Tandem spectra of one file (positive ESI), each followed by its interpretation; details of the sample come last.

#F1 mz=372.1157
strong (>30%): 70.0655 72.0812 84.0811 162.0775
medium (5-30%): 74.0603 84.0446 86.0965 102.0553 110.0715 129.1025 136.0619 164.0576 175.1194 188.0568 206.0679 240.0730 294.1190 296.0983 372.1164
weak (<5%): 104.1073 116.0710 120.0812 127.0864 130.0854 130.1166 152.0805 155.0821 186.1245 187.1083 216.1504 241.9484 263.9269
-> Mass differences fit C5H8O4 to 240.0730. Formula candidates: C13H18N5O8+, score 0.51. Top candidate: [M+H]+ of C13H17N5O8. If C13H18N5O8+: peaks explained: 296.0983 C11H14N5O5+, 294.1190 C12H16N5O4+, 240.0730 C8H10N5O4+, 206.0679 C8H8N5O2+, 188.0568 C8H6N5O+, 187.1083 C8H15N2O3+, 164.0576 C6H6N5O+, 162.0775 C7H8N5+, 155.0821 C7H11N2O2+, 136.0619 C5H6N5+, 129.1025 C6H13N2O+, 110.0715 C5H8N3+, 104.1073 C5H14NO+, 102.0553 C4H8NO2+, 86.0965 C5H12N+, 84.0811 C5H10N+, 84.0446 C4H6NO+, 74.0603 C3H8NO+, 72.0812 C4H10N+, 70.0655 C4H8N+. Retention time: 0.7 min.

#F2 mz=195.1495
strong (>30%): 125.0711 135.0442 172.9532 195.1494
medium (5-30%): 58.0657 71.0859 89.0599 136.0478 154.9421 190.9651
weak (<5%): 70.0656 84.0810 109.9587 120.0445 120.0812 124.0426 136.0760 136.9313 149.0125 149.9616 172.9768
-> Best ion formula, uncertain: C11H19N2O+. Another ion of the same compound would help confirm this. Retention time: 0.7 min.

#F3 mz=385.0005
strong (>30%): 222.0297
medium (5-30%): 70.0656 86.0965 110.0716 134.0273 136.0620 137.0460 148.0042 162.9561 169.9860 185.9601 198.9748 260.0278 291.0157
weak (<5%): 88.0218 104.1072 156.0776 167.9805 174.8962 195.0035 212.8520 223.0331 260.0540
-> By mass alone: 137.0460 C5H5N4O+, 136.0620 C5H6N5+, 86.0965 C5H12N+, 70.0656 C4H8N+. Commonly read as 136.0620 (protonated adenine), though other structures fit. Retention time: 0.3 min.
